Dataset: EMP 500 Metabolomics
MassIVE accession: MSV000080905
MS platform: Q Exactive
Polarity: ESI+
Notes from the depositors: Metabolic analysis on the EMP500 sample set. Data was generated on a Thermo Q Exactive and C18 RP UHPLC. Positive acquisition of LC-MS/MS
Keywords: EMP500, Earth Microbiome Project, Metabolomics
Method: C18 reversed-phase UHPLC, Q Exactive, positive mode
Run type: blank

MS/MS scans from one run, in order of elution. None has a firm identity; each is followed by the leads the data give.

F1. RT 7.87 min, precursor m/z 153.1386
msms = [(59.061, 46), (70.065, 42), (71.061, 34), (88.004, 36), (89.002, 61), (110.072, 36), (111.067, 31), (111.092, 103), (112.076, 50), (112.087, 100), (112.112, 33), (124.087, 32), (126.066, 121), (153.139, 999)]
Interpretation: Ion formula probably C9H17N2+.

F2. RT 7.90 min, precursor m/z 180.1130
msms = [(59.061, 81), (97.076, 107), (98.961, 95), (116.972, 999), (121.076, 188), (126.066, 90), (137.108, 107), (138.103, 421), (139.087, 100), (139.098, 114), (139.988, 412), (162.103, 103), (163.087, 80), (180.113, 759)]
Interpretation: C9H14N3O+; most likely C9H13N3O as [M+H]+. No structure assigned.

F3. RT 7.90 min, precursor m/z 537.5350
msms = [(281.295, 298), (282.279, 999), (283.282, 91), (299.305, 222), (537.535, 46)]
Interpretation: [M+H]+ of C34H68N2O2; a weak lead is N-[2-(hexadecanoylamino)ethyl]hexadecanamide, CCCCCCCCCCCCCCCC(=O)NCCNC(=O)CCCCCCCCCCCCCCC or something close to it. Likely class: Fatty Acyls.
Chance of each structure for C34H68N2O2 [M+H]+: N-[2-(hexadecanoylamino)ethyl]hexadecanamide, CCCCCCCCCCCCCCCC(=O)NCCNC(=O)CCCCCCCCCCCCCCC, p=68% | not listed, p=32%
Peaks: m/z 537.535 precursor | m/z 299.305 C18H39N2O+ | m/z 282.279 C18H36NO+ | m/z 281.295 C18H37N2+

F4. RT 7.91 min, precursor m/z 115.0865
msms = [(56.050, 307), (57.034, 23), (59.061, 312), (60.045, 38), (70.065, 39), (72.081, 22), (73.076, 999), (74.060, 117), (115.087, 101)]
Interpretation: C5H11N2O+; most likely C5H10N2O as [M+H]+. No structure assigned.
Chance of each structure for C5H10N2O [M+H]+: N-(1-aminopropylidene)acetamide, CCC(N)=NC(C)=O, p=10% | N-ethanimidoyl-N-methylacetamide, CC(=N)N(C)C(C)=O, p=5% | not listed, p=85%
Peaks: m/z 115.087 precursor | m/z 74.060 C3H8NO+ | m/z 73.076 C3H9N2+ | m/z 59.061 C2H7N2+ | m/z 56.050 C3H6N+

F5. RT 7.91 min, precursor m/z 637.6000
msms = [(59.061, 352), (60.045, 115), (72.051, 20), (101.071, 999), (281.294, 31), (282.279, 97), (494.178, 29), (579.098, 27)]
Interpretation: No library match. Ranked ion formulas (unconfirmed): C43H77N2O+ 0.27. By mass alone: 101.071 C4H9N2O+, 60.045 C2H6NO+, 59.061 C2H7N2+.

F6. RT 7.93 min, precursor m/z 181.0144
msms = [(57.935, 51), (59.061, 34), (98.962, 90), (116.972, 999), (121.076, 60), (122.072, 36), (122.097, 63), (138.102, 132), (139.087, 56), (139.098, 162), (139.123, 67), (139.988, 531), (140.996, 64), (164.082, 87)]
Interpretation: Likely nickel adduct ion: NiC6H9N3+.

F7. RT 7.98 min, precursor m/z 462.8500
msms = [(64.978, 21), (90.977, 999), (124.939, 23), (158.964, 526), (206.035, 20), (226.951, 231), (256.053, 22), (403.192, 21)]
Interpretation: Likely salt cluster ion: C4H8O10Cl2Na6K+.

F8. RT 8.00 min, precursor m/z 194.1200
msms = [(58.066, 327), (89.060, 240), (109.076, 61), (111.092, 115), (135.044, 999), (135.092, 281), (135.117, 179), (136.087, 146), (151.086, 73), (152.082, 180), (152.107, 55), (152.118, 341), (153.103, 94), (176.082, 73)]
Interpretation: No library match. Formula: undetermined. By mass alone: 89.060 C4H9O2+, 58.066 C3H8N+.

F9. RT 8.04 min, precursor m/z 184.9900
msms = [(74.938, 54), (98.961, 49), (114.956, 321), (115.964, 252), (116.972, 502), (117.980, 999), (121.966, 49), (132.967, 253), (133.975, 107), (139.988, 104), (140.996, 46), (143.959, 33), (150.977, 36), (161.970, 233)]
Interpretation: Reads as inorganic or metal-containing ion.

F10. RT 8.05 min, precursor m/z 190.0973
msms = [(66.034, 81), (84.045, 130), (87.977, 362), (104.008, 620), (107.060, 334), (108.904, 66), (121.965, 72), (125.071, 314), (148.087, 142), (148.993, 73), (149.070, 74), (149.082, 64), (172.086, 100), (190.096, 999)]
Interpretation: Ion formula probably C10H12N3O+.

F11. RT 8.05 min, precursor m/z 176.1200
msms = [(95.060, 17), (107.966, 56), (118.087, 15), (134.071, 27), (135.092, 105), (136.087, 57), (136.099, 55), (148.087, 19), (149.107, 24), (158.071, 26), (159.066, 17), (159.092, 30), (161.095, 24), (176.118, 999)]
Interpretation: Ion formula probably C10H14N3+.
Peaks: m/z 176.118 precursor | m/z 161.095 C9H11N3+• | m/z 159.092 C10H11N2+ | m/z 149.107 C9H13N2+ | m/z 148.087 C8H10N3+ | m/z 136.099 C8H12N2+• | m/z 136.087 C7H10N3+ | m/z 135.092 C8H11N2+ | m/z 134.071 C7H8N3+ | m/z 95.060 C5H7N2+

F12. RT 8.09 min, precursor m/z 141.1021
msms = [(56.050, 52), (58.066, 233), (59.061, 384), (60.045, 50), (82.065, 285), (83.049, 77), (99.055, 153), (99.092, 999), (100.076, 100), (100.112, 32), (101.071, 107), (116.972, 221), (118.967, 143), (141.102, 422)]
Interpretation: C7H13N2O+; most likely C7H12N2O as [M+H]+. No structure assigned.
Peaks: m/z 141.102 precursor | m/z 101.071 C4H9N2O+ | m/z 100.076 C5H10NO+ | m/z 99.092 C5H11N2+ | m/z 99.055 C4H7N2O+ | m/z 83.049 C5H7O+ | m/z 82.065 C5H8N+ | m/z 60.045 C2H6NO+ | m/z 59.061 C2H7N2+ | m/z 58.066 C3H8N+ | m/z 56.050 C3H6N+

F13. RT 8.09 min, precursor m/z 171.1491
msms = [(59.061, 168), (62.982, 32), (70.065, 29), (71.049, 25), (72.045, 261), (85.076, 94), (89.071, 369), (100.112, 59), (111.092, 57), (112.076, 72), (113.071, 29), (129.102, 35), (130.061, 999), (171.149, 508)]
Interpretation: C9H19N2O+; most likely C9H18N2O as [M+H]+. No structure assigned.

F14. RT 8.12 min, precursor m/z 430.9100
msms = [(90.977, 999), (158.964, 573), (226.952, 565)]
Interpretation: Reads as inorganic or metal-containing ion.

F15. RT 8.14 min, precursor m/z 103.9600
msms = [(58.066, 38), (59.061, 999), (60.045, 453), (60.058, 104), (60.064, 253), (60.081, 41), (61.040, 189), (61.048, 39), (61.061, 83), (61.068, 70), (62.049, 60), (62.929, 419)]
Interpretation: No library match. Formula: undetermined.

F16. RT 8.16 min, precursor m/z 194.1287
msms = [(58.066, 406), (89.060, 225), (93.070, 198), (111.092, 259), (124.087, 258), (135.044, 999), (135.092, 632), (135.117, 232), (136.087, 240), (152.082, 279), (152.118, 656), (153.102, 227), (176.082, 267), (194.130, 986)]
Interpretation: C10H16N3O+; most likely C10H15N3O as [M+H]+. No structure assigned.
Peaks: m/z 194.130 precursor | m/z 153.102 C8H13N2O+ | m/z 152.118 C8H14N3+ | m/z 152.082 C7H10N3O+ | m/z 136.087 C7H10N3+ | m/z 135.092 C8H11N2+ | m/z 124.087 C6H10N3+ | m/z 111.092 C6H11N2+ | m/z 93.070 C7H9+ | m/z 58.066 C3H8N+

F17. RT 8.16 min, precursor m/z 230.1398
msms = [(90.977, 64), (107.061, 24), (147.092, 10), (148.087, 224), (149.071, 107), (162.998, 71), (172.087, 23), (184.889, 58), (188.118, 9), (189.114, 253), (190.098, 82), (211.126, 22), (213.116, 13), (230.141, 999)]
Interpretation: Ion formula probably C12H16N5+. Likely class: Diazines.
Peaks: m/z 230.141 precursor | m/z 189.114 C10H13N4+ | m/z 172.087 C10H10N3+ | m/z 148.087 C8H10N3+ | m/z 107.061 C6H7N2+

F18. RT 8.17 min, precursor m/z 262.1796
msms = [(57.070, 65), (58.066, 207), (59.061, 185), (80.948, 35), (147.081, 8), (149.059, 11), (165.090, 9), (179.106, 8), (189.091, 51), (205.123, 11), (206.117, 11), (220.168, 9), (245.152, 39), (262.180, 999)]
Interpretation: C16H24NO2+; most likely C16H23NO2 as [M+H]+. No structure assigned. This scan alone may not settle the call.
Peaks: m/z 262.180 precursor | m/z 245.152 C16H21O2+ | m/z 206.117 C12H16NO2+ | m/z 205.123 C13H17O2+ | m/z 189.091 C12H13O2+ | m/z 149.059 C9H9O2+ | m/z 58.066 C3H8N+ | m/z 57.070 C4H9+

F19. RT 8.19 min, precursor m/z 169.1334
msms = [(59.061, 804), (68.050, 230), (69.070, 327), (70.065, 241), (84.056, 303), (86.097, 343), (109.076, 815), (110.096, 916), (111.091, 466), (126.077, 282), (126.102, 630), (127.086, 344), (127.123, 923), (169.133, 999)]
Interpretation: C9H17N2O+; most likely C9H16N2O as [M+H]+. No structure assigned.
Peaks: m/z 169.133 precursor | m/z 127.123 C7H15N2+ | m/z 127.086 C6H11N2O+ | m/z 111.091 C6H11N2+ | m/z 110.096 C7H12N+ | m/z 109.076 C6H9N2+ | m/z 86.097 C5H12N+ | m/z 70.065 C4H8N+ | m/z 69.070 C5H9+ | m/z 68.050 C4H6N+ | m/z 59.061 C2H7N2+

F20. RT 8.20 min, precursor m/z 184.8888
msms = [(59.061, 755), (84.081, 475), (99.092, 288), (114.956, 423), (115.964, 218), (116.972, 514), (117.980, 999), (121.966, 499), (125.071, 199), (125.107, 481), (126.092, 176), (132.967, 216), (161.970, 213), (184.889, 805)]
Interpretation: Reads as inorganic or metal-containing ion. This scan alone may not settle the call.

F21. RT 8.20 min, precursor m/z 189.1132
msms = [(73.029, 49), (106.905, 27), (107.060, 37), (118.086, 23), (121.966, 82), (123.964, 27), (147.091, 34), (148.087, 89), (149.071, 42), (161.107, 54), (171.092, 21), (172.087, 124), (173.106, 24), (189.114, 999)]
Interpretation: Ion formula C10H13N4+; adduct and structure open. May be an in-source fragment.

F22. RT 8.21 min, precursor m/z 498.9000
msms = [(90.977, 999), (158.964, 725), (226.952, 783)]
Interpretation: Likely salt cluster ion: C7H3O10F6Na6+.

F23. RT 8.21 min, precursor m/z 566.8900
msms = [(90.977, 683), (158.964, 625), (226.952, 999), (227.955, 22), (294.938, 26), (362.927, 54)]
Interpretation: Reads as inorganic or metal-containing ion.

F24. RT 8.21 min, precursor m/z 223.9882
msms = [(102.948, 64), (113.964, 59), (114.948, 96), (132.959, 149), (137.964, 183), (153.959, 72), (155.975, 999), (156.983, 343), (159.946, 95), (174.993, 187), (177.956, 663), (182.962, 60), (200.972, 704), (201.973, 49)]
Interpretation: Reads as inorganic or metal-containing ion.

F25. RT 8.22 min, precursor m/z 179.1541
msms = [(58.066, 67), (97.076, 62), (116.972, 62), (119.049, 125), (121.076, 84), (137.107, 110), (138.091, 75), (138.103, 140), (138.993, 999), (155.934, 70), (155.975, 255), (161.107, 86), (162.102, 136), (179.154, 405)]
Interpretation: Ion formula probably C11H19N2+. The call may need more than this one scan.

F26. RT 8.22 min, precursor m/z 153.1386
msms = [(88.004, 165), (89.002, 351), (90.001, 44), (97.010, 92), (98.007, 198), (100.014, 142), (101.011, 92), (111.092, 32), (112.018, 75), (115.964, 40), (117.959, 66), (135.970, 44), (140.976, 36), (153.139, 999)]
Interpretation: Ion formula probably C9H17N2+. This scan alone may not settle the call.

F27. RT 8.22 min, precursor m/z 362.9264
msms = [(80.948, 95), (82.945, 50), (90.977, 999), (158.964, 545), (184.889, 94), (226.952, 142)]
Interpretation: Likely salt cluster ion: C5H5O10Na6+.

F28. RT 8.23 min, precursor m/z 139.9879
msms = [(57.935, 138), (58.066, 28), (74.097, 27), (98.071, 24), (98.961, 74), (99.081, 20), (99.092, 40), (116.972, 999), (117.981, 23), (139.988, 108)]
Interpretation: Likely nickel adduct ion: NiC4H6N2+.

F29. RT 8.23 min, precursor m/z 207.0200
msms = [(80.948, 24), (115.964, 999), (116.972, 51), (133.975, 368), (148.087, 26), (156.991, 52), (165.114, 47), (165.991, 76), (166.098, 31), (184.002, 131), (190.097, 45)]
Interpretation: Reads as inorganic or metal-containing ion. This scan alone may not settle the call.
